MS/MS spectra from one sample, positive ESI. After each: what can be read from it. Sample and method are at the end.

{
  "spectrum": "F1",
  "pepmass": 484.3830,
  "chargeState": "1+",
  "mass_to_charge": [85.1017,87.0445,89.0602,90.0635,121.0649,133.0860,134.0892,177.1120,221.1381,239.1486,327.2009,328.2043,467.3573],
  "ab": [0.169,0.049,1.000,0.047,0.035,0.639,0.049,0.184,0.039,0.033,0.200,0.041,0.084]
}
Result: Tentatively CCCCCCCCCCOCCOCCOCCOCCOCCOCCOCCO or a related isomer (C24H50O8, [M+NH4]+). Class: Organooxygen compounds. Confidence 0.65. Observed at 5.2 min.
Peaks: 85.1017 C6H13+ | 87.0445 C4H7O2+ | 89.0602 C4H9O2+ | 327.2009 C14H31O8+ | 467.3573 C24H51O8+ loss of NH3
Ranked candidates for C24H50O8 [M+NH4]+: CCCCCCCCCCOCCOCCOCCOCCOCCOCCOCCO: 0.65 | something else: 0.35

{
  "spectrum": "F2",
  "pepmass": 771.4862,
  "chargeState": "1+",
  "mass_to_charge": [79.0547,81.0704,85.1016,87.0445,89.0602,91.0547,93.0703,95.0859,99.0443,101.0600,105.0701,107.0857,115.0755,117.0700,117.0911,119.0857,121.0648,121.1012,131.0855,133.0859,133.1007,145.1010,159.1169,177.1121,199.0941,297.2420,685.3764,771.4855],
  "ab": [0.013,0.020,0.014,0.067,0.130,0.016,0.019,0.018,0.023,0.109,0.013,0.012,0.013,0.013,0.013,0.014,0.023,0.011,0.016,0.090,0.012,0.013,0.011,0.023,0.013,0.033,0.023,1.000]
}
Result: Tentatively CCCCCCCCCc1ccc(OCCOCCOCCOCCOCCOCCOCCOCCOCCOCCOCCOCCO)cc1 or a related isomer (C39H72O13, [M+Na]+). This ion alone may not settle the call. Confidence 0.51. Observed at 5.3 min.
Peaks: 79.0547 C6H7+ | 81.0704 C6H9+ | 85.1016 C6H13+ | 87.0445 C4H7O2+ | 89.0602 C4H9O2+ | 91.0547 C7H7+ | 93.0703 C7H9+ | 95.0859 C7H11+ | 99.0443 C5H7O2+ | 101.0600 C5H9O2+ | 105.0701 C8H9+ | 107.0857 C8H11+ | 115.0755 C6H11O2+ | 117.0700 C9H9+ | 117.0911 C6H13O2+ | 119.0857 C9H11+ | 121.0648 C8H9O+ | 121.1012 C9H13+ | 131.0855 C10H11+ | 145.1010 C11H13+ | 159.1169 C12H15+ | 199.0941 C8H16NaO4+ | 685.3764 C33H58NaO13+ loss of C6H14 | 771.4855 C39H72NaO13+ precursor

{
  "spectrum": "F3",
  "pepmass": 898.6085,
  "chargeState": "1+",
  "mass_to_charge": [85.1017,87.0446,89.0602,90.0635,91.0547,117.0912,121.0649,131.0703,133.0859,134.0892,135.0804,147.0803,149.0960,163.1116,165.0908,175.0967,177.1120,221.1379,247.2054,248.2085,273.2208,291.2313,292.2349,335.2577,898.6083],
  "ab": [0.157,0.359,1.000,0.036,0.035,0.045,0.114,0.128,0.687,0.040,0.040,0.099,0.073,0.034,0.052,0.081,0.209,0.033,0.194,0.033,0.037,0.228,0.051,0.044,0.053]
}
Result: Tentatively CCCCCCCCCc1ccc(OCCOCCOCCOCCOCCOCCOCCOCCOCCOCCOCCOCCOCCOCCOCCO)cc1 or a related isomer (C45H84O16, [M+NH4]+). Confidence 0.52. Observed at 5.3 min.
Peaks: 85.1017 C6H13+ | 87.0446 C4H7O2+ | 89.0602 C4H9O2+ | 117.0912 C6H13O2+ | 121.0649 C8H9O+ | 131.0703 C6H11O3+ | 135.0804 C9H11O+ | 147.0803 C10H11O+ | 149.0960 C10H13O+ | 165.0908 C10H13O2+ | 175.0967 C8H15O4+ | 247.2054 C17H27O+ | 291.2313 C19H31O2+ | 335.2577 C21H35O3+ | 898.6083 C45H88NO16+ precursor
Ranked candidates for C45H84O16 [M+NH4]+: CCCCCCCCCc1ccc(OCCOCCOCCOCCOCCOCCOCCOCCOCCOCCOCCOCCOCCOCCOCCO)cc1: 0.39 | CCC(C)CCC(CC)c1ccc(OCCOCCOCCOCCOCCOCCOCCOCCOCCOCCOCCOCCOCCOCCOCCO)cc1: 0.04 | something else: 0.57

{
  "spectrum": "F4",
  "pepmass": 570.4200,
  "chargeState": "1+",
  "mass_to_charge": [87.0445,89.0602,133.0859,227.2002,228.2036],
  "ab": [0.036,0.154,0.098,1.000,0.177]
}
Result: Likely CCCCCCCCCCCC(=O)OCCOCCOCCOCCOCCOCCOCCOCCO or a close isomer (C28H56O10, [M+NH4]+). Class: Fatty Acyls. Confidence 0.76. Observed at 5.3 min.
Peaks: 89.0602 C4H9O2+ | 227.2002 C14H27O2+
Ranked candidates for C28H56O10 [M+NH4]+: CCCCCCCCCCCC(=O)OCCOCCOCCOCCOCCOCCOCCOCCO: 0.76 | something else: 0.24

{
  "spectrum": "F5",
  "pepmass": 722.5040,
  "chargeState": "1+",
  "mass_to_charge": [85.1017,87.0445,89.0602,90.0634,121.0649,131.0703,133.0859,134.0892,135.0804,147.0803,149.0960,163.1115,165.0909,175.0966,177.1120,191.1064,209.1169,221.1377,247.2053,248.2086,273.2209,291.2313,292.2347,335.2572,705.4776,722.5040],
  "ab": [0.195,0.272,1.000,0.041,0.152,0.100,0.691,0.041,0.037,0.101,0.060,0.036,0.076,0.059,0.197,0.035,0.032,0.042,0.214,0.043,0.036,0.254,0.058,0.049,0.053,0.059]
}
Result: Tentatively CCCCCCCCCc1ccc(OCCOCCOCCOCCOCCOCCOCCOCCOCCOCCOCCO)cc1 or a related isomer (C37H68O12, [M+NH4]+). Class: Phenol ethers. Confidence 0.52. Observed at 5.3 min.
Peaks: 85.1017 C6H13+ | 87.0445 C4H7O2+ | 89.0602 C4H9O2+ | 121.0649 C8H9O+ | 131.0703 C6H11O3+ | 147.0803 C10H11O+ | 149.0960 C10H13O+ | 165.0909 C10H13O2+ | 175.0966 C8H15O4+ | 221.1377 C10H21O5+ | 247.2053 C17H27O+ | 291.2313 C19H31O2+ | 335.2572 C21H35O3+ | 705.4776 C37H69O12+ loss of NH3 | 722.5040 C37H72NO12+ precursor
Ranked candidates for C37H68O12 [M+NH4]+: CCCCCCCCCc1ccc(OCCOCCOCCOCCOCCOCCOCCOCCOCCOCCOCCO)cc1: 0.34 | CCCCCCC(C)(C)c1ccc(OCCOCCOCCOCCOCCOCCOCCOCCOCCOCCOCCO)cc1: 0.09 | CCC(C)CCC(CC)c1ccc(OCCOCCOCCOCCOCCOCCOCCOCCOCCOCCOCCO)cc1: 0.04 | something else: 0.53

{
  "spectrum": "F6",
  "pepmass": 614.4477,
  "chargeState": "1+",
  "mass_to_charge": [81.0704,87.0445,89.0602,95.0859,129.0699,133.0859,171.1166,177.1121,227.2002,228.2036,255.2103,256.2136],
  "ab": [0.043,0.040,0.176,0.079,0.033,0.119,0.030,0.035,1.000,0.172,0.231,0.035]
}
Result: C30H64NO11+; most likely C30H60O11 as [M+NH4]+. No structure assigned. Confidence 0.81. Observed at 5.3 min.
Peaks: 81.0704 C6H9+ | 89.0602 C4H9O2+ | 95.0859 C7H11+ | 227.2002 C14H27O2+ | 255.2103 C19H27+
Ranked candidates for C30H60O11 [M+NH4]+: CCCCCCCCCCCC(=O)OCCOCCOCCOCCOCCOCCOCCOCCOCCO: 0.49 | something else: 0.51

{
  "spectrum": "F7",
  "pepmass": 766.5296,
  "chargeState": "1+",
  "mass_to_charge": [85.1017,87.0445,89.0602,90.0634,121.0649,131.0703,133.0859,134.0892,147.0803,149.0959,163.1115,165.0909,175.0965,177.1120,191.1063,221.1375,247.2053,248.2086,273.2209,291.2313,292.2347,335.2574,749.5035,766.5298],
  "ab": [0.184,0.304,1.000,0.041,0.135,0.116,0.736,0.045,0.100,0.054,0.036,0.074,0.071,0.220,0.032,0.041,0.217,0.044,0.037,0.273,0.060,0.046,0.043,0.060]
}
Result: Tentatively CCCCCCCCCc1ccc(OCCOCCOCCOCCOCCOCCOCCOCCOCCOCCOCCOCCO)cc1 or a related isomer (C39H72O13, [M+NH4]+). Confidence 0.52. Observed at 5.3 min.
Peaks: 85.1017 C6H13+ | 87.0445 C4H7O2+ | 89.0602 C4H9O2+ | 121.0649 C8H9O+ | 131.0703 C6H11O3+ | 147.0803 C10H11O+ | 149.0959 C10H13O+ | 165.0909 C10H13O2+ | 175.0965 C8H15O4+ | 221.1375 C10H21O5+ | 247.2053 C17H27O+ | 291.2313 C19H31O2+ | 335.2574 C21H35O3+ | 749.5035 C39H73O13+ loss of NH3 | 766.5298 C39H76NO13+ precursor
Ranked candidates for C39H72O13 [M+NH4]+: CCCCCCCCCc1ccc(OCCOCCOCCOCCOCCOCCOCCOCCOCCOCCOCCOCCO)cc1: 0.33 | CCCCCCC(C)(C)c1ccc(OCCOCCOCCOCCOCCOCCOCCOCCOCCOCCOCCOCCO)cc1: 0.04 | something else: 0.63

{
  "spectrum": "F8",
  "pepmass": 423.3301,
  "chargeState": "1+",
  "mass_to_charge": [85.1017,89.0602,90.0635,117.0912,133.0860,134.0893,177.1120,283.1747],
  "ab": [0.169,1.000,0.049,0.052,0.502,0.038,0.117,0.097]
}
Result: Tentatively CCCCCCCCCCOCCOCCOCCOCCOCCOCCO or a related isomer (C22H46O7, [M+H]+). Class: Organooxygen compounds. Confidence 0.63. Observed at 5.2 min.
Peaks: 85.1017 C6H13+ | 89.0602 C4H9O2+ | 117.0912 C6H13O2+ | 283.1747 C12H27O7+
Ranked candidates for C22H46O7 [M+H]+: CCCCCCCCCCOCCOCCOCCOCCOCCOCCO: 0.63 | CCCCCC(CCC)COCCOCCOCCOCCOCCOCCO: 0.05 | something else: 0.32

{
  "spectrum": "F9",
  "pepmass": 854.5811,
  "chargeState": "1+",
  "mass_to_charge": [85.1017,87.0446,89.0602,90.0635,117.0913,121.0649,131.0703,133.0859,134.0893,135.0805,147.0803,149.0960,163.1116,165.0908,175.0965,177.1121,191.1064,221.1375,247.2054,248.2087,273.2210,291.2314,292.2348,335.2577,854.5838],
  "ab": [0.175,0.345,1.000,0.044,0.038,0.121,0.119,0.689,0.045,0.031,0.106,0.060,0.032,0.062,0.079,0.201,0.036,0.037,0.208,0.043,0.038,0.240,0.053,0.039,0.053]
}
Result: Tentatively CCCCCCCCCc1ccc(OCCOCCOCCOCCOCCOCCOCCOCCOCCOCCOCCOCCOCCOCCO)cc1 or a related isomer (C43H80O15, [M+NH4]+). Class: Phenol ethers. Confidence 0.52. Observed at 5.3 min.
Peaks: 85.1017 C6H13+ | 87.0446 C4H7O2+ | 89.0602 C4H9O2+ | 121.0649 C8H9O+ | 131.0703 C6H11O3+ | 147.0803 C10H11O+ | 149.0960 C10H13O+ | 165.0908 C10H13O2+ | 175.0965 C8H15O4+ | 247.2054 C17H27O+ | 291.2314 C19H31O2+ | 854.5838 C43H84NO15+ precursor
Ranked candidates for C43H80O15 [M+NH4]+: CCCCCCCCCc1ccc(OCCOCCOCCOCCOCCOCCOCCOCCOCCOCCOCCOCCOCCOCCO)cc1: 0.33 | CCC(C)CCC(CC)c1ccc(OCCOCCOCCOCCOCCOCCOCCOCCOCCOCCOCCOCCOCCOCCO)cc1: 0.06 | CCCCCCC(C)(C)c1ccc(OCCOCCOCCOCCOCCOCCOCCOCCOCCOCCOCCOCCOCCOCCO)cc1: 0.04 | something else: 0.57

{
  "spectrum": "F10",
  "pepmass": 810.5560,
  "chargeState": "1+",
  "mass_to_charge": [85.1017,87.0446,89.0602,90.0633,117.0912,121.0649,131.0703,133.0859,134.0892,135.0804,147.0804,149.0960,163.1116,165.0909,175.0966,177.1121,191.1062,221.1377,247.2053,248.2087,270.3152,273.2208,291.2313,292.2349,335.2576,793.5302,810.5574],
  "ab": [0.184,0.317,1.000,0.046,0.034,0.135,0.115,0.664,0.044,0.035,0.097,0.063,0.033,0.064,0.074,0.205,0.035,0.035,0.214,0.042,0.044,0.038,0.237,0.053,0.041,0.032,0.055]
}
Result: Tentatively CCCCCCCCCc1ccc(OCCOCCOCCOCCOCCOCCOCCOCCOCCOCCOCCOCCOCCO)cc1 or a related isomer (C41H76O14, [M+NH4]+). Class: Phenol ethers. Confidence 0.52. Observed at 5.3 min.
Peaks: 85.1017 C6H13+ | 87.0446 C4H7O2+ | 89.0602 C4H9O2+ | 121.0649 C8H9O+ | 131.0703 C6H11O3+ | 147.0804 C10H11O+ | 149.0960 C10H13O+ | 165.0909 C10H13O2+ | 175.0966 C8H15O4+ | 247.2053 C17H27O+ | 270.3152 C18H40N+ | 291.2313 C19H31O2+ | 335.2576 C21H35O3+ | 810.5574 C41H80NO14+ precursor
Ranked candidates for C41H76O14 [M+NH4]+: CCCCCCCCCc1ccc(OCCOCCOCCOCCOCCOCCOCCOCCOCCOCCOCCOCCOCCO)cc1: 0.23 | CCCCCCC(C)(C)c1ccc(OCCOCCOCCOCCOCCOCCOCCOCCOCCOCCOCCOCCOCCO)cc1: 0.05 | CCC(C)CCC(CC)c1ccc(OCCOCCOCCOCCOCCOCCOCCOCCOCCOCCOCCOCCOCCO)cc1: 0.05 | CCCCCC(C)(CC)c1ccc(OCCOCCOCCOCCOCCOCCOCCOCCOCCOCCOCCOCCOCCO)cc1: 0.03 | something else: 0.64

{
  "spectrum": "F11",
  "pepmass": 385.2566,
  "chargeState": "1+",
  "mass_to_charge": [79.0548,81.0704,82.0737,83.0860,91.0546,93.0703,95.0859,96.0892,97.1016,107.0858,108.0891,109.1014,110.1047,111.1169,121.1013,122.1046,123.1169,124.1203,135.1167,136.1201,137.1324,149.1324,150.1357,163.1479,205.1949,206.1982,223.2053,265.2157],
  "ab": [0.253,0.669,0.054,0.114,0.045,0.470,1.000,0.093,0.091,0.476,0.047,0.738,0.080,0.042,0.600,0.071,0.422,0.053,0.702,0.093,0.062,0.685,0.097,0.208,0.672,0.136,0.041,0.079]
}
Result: C21H37O6+; most likely C21H36O6 as [M+H]+. No structure assigned. Confidence 0.83. Observed at 5.3 min.
Peaks: 79.0548 C6H7+ | 81.0704 C6H9+ | 83.0860 C6H11+ | 91.0546 C7H7+ | 93.0703 C7H9+ | 95.0859 C7H11+ | 97.1016 C7H13+ | 107.0858 C8H11+ | 109.1014 C8H13+ | 111.1169 C8H15+ | 121.1013 C9H13+ | 123.1169 C9H15+ | 135.1167 C10H15+ | 137.1324 C10H17+ | 149.1324 C11H17+ | 163.1479 C12H19+ | 205.1949 C15H25+ | 223.2053 C15H27O+ | 265.2157 C17H29O2+

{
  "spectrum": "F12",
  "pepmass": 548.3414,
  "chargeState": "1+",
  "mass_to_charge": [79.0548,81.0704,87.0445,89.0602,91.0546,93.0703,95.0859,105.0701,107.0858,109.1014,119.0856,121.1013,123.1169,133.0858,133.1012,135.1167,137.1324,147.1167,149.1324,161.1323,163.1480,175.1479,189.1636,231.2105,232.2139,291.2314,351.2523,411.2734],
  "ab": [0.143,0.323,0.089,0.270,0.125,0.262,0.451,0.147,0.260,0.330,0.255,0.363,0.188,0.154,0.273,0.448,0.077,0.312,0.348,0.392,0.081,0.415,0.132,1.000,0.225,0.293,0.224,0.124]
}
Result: Ion formula probably C27H50NO10+. Confidence 0.56. Observed at 5.3 min.
Peaks: 79.0548 C6H7+ | 81.0704 C6H9+ | 87.0445 C4H7O2+ | 89.0602 C4H9O2+ | 91.0546 C7H7+ | 93.0703 C7H9+ | 95.0859 C7H11+ | 105.0701 C8H9+ | 107.0858 C8H11+ | 109.1014 C8H13+ | 119.0856 C9H11+ | 121.1013 C9H13+ | 123.1169 C9H15+ | 135.1167 C10H15+ | 137.1324 C10H17+ | 147.1167 C11H15+ | 149.1324 C11H17+ | 161.1323 C12H17+ | 163.1480 C12H19+ | 175.1479 C13H19+ | 189.1636 C14H21+ | 231.2105 C17H27+ | 291.2314 C19H31O2+ | 351.2523 C21H35O4+ | 411.2734 C23H39O6+

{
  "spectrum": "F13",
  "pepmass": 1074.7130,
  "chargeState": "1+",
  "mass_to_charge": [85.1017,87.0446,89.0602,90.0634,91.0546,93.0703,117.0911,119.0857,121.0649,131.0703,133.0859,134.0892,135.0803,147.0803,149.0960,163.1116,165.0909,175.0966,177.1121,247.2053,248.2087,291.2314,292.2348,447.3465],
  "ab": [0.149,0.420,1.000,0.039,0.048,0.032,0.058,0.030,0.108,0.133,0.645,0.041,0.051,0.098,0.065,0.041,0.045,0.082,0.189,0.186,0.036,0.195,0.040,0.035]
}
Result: Fragments with one fitting formula: 89.0602 C4H9O2+, 87.0446 C4H7O2+, 85.1017 C6H13+. Commonly read as 89.0602 (polyethylene glycol unit), though other structures fit. No formula scored well. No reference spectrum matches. Observed at 5.3 min.

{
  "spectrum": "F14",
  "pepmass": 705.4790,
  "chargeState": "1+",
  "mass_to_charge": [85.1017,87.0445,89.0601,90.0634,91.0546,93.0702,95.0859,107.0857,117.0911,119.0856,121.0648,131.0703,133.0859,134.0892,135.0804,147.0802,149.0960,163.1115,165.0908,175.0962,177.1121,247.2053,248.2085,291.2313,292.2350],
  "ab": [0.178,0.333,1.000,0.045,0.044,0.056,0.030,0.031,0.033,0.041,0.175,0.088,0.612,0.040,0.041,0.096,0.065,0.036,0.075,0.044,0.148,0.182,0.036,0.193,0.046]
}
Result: Tentatively CCCCCCCCCc1ccc(OCCOCCOCCOCCOCCOCCOCCOCCOCCOCCOCCO)cc1 or a related isomer (C37H68O12, [M+H]+). Class: Phenol ethers. Confidence 0.52. Observed at 5.3 min.
Peaks: 85.1017 C6H13+ | 87.0445 C4H7O2+ | 89.0601 C4H9O2+ | 91.0546 C7H7+ | 93.0702 C7H9+ | 119.0856 C9H11+ | 121.0648 C8H9O+ | 131.0703 C6H11O3+ | 135.0804 C9H11O+ | 147.0802 C10H11O+ | 149.0960 C10H13O+ | 165.0908 C10H13O2+ | 175.0962 C8H15O4+ | 247.2053 C17H27O+ | 291.2313 C19H31O2+
Ranked candidates for C37H68O12 [M+H]+: CCCCCCCCCc1ccc(OCCOCCOCCOCCOCCOCCOCCOCCOCCOCCOCCO)cc1: 0.38 | CCCCCCC(C)(C)c1ccc(OCCOCCOCCOCCOCCOCCOCCOCCOCCOCCOCCO)cc1: 0.04 | CCC(C)CCC(CC)c1ccc(OCCOCCOCCOCCOCCOCCOCCOCCOCCOCCOCCO)cc1: 0.03 | something else: 0.55

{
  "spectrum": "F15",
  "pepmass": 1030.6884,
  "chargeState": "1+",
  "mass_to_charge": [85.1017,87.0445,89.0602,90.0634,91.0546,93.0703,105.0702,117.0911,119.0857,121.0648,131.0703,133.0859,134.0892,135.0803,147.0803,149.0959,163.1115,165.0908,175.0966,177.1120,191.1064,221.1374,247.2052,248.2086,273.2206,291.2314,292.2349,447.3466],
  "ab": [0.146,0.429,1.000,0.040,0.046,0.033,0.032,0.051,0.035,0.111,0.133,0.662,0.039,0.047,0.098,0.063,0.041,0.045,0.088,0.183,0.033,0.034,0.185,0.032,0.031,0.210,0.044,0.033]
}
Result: [M+NH4]+ of C51H96O19, probably CCCCCCCCCc1ccc(OCCOCCOCCOCCOCCOCCOCCOCCOCCOCCOCCOCCOCCOCCOCCOCCOCCOCCO)cc1. Confidence 0.74. Observed at 5.3 min.
Peaks: 85.1017 C6H13+ from *CCCCCC | 87.0445 C4H7O2+ | 89.0602 C4H9O2+ from *CCOCCO | 91.0546 C7H7+ benzyl/tropylium | 117.0911 C6H13O2+ | 121.0648 C8H9O+ | 131.0703 C6H11O3+ | 135.0803 C9H11O+ | 147.0803 C10H11O+ | 149.0959 C10H13O+ | 163.1115 C11H15O+ | 165.0908 C10H13O2+ | 175.0966 C8H15O4+ | 247.2052 C17H27O+ from *CCOc1ccc(CCCCCCCCC)cc1 | 291.2314 C19H31O2+ from *CCOCCOc1ccc(CCCCCCCCC)cc1
Ranked candidates for C51H96O19 [M+NH4]+: CCCCCCCCCc1ccc(OCCOCCOCCOCCOCCOCCOCCOCCOCCOCCOCCOCCOCCOCCOCCOCCOCCOCCO)cc1: 0.74 | something else: 0.26

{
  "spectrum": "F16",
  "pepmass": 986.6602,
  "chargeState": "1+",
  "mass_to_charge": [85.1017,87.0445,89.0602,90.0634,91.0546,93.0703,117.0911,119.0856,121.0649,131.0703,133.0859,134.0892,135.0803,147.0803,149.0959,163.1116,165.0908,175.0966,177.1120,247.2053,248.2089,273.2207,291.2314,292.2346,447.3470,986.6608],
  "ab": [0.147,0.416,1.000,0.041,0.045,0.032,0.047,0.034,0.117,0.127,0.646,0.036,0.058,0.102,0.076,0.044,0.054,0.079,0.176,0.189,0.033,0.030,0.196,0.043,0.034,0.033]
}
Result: Tentatively CCCCCCCCCc1ccc(OCCOCCOCCOCCOCCOCCOCCOCCOCCOCCOCCOCCOCCOCCOCCOCCOCCO)cc1 (C49H92O18, [M+NH4]+). Confidence 0.60. Observed at 5.3 min.
Peaks: 85.1017 C6H13+ | 87.0445 C4H7O2+ | 89.0602 C4H9O2+ | 91.0546 C7H7+ | 117.0911 C6H13O2+ | 121.0649 C8H9O+ | 131.0703 C6H11O3+ | 135.0803 C9H11O+ | 147.0803 C10H11O+ | 149.0959 C10H13O+ | 163.1116 C11H15O+ | 165.0908 C10H13O2+ | 175.0966 C8H15O4+ | 247.2053 C17H27O+ | 291.2314 C19H31O2+ | 986.6608 C49H96NO18+ precursor
Ranked candidates for C49H92O18 [M+NH4]+: CCCCCCCCCc1ccc(OCCOCCOCCOCCOCCOCCOCCOCCOCCOCCOCCOCCOCCOCCOCCOCCOCCO)cc1: 0.60 | something else: 0.40

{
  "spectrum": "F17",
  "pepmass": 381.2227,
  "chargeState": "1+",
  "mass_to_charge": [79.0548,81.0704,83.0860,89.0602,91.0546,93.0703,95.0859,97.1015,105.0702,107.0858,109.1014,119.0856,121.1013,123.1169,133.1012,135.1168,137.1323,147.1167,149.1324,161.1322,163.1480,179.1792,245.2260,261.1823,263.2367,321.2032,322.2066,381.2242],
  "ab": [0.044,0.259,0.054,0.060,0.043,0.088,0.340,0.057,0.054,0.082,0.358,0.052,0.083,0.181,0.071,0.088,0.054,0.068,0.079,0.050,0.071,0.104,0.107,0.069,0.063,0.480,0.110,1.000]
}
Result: C19H34NaO6+; most likely C19H34O6 as [M+Na]+. No structure assigned. This ion alone may not settle the call. Confidence 0.88. Observed at 5.4 min.
Peaks: 79.0548 C6H7+ | 81.0704 C6H9+ | 83.0860 C6H11+ | 89.0602 C4H9O2+ | 91.0546 C7H7+ | 93.0703 C7H9+ | 95.0859 C7H11+ | 97.1015 C7H13+ | 105.0702 C8H9+ | 107.0858 C8H11+ | 109.1014 C8H13+ | 119.0856 C9H11+ | 121.1013 C9H13+ | 123.1169 C9H15+ | 135.1168 C10H15+ | 137.1323 C10H17+ | 147.1167 C11H15+ | 149.1324 C11H17+ | 161.1322 C12H17+ | 163.1480 C12H19+ | 179.1792 C13H23+ | 261.1823 C15H26NaO2+ | 321.2032 C17H30NaO4+ loss of C2H4O2 | 381.2242 C19H34NaO6+ precursor

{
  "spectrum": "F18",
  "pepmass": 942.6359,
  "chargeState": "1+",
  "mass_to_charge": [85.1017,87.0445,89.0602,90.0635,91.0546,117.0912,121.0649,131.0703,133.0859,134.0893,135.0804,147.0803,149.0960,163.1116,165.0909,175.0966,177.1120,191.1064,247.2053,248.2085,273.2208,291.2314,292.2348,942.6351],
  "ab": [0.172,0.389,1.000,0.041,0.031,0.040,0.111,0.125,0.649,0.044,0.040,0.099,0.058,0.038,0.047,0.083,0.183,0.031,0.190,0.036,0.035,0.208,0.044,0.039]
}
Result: Tentatively CCCCCCCCCc1ccc(OCCOCCOCCOCCOCCOCCOCCOCCOCCOCCOCCOCCOCCOCCOCCOCCO)cc1 or a related isomer (C47H88O17, [M+NH4]+). Confidence 0.51. Observed at 5.3 min.
Peaks: 85.1017 C6H13+ | 87.0445 C4H7O2+ | 89.0602 C4H9O2+ | 117.0912 C6H13O2+ | 121.0649 C8H9O+ | 131.0703 C6H11O3+ | 147.0803 C10H11O+ | 149.0960 C10H13O+ | 165.0909 C10H13O2+ | 175.0966 C8H15O4+ | 247.2053 C17H27O+ | 291.2314 C19H31O2+ | 942.6351 C47H92NO17+ precursor
Ranked candidates for C47H88O17 [M+NH4]+: CCCCCCCCCc1ccc(OCCOCCOCCOCCOCCOCCOCCOCCOCCOCCOCCOCCOCCOCCOCCOCCO)cc1: 0.22 | something else: 0.78

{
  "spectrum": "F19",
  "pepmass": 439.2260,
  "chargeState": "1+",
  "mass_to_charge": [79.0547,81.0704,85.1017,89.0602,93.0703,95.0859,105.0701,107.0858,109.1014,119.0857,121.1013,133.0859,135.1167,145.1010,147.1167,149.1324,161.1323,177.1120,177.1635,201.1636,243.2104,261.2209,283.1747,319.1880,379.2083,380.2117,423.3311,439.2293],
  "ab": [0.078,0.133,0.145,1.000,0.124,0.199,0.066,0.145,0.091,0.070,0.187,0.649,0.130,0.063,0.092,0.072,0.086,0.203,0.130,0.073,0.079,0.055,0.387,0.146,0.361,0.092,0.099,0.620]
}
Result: Fragments with one fitting formula: 161.1323 C12H17+, 149.1324 C11H17+, 147.1167 C11H15+, 145.1010 C11H13+, 135.1167 C10H15+, 121.1013 C9H13+, 119.0857 C9H11+, 109.1014 C8H13+, 107.0858 C8H11+, 105.0701 C8H9+, 95.0859 C7H11+, 93.0703 C7H9+, 89.0602 C4H9O2+, 85.1017 C6H13+, 81.0704 C6H9+, 79.0547 C6H7+. Commonly read as 89.0602 (polyethylene glycol unit), though other structures fit. Ranked ion formulas (unconfirmed): C22H35N2O5S+ (92% of fragment height). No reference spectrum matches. Observed at 5.2 min.

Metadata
Organism or sample type: Homo sapiens
Mass spectrometer: Q Exactive
Preparation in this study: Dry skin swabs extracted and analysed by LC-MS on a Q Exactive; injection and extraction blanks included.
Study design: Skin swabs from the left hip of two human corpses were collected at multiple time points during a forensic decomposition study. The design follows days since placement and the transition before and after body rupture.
Run details: time: 4 days since placement; material: skin swab, left hip (dry swab); clinical group: pre rupture
Study: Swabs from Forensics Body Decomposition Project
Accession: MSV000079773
